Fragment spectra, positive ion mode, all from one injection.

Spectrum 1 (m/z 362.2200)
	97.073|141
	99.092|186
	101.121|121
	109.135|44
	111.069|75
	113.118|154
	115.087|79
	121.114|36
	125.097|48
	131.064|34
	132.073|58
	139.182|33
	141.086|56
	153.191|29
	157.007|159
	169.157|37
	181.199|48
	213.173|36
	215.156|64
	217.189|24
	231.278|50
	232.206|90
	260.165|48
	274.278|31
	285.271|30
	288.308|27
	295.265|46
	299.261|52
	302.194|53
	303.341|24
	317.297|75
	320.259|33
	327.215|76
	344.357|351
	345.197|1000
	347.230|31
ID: Small ions: 115.087 C5H11N2O+, 99.092 C5H11N2+. RT = 5.9 min

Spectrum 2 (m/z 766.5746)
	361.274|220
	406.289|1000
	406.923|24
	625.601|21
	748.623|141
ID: Tentative composition C44H81NO7P+. Likely class: Glycerophospholipids. RT = 22.3 min.
Peaks:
  361.274 C23H37O3+

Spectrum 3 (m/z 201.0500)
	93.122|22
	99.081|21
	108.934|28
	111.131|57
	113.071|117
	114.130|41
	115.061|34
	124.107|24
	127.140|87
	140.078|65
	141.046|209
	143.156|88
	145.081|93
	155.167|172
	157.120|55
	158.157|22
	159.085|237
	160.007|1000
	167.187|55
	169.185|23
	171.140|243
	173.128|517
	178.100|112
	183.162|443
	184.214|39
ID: Small ions: 141.046 C9H5N2+, 113.071 C5H9N2O+. RT = 3.9 min

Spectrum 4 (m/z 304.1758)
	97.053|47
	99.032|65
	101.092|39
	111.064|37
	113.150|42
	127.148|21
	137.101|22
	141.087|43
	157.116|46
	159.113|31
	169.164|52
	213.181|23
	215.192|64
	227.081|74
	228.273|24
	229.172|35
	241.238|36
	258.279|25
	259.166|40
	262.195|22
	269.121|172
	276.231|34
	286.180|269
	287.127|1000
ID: Tentative composition C14H26NO6+. A better scan would help confirm this. Some main peaks are unassigned, so the spectrum may be mixed. RT = 4.0 min

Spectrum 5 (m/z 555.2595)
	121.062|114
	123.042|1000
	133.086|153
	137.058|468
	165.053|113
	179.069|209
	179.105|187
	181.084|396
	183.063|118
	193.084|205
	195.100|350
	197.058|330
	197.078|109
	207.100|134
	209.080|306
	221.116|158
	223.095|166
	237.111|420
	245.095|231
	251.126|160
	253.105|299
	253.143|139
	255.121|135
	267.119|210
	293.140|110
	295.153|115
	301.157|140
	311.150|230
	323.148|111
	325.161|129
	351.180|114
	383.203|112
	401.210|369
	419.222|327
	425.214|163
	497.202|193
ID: Small ions: 133.086 C6H13O3+. RT = 4.3 min

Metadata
Sample origin: Homo sapiens
Instrument: LTQ Velos ETD
Material: blood plasma
Method: LC-MS/MS lipidomics, positive mode
Title: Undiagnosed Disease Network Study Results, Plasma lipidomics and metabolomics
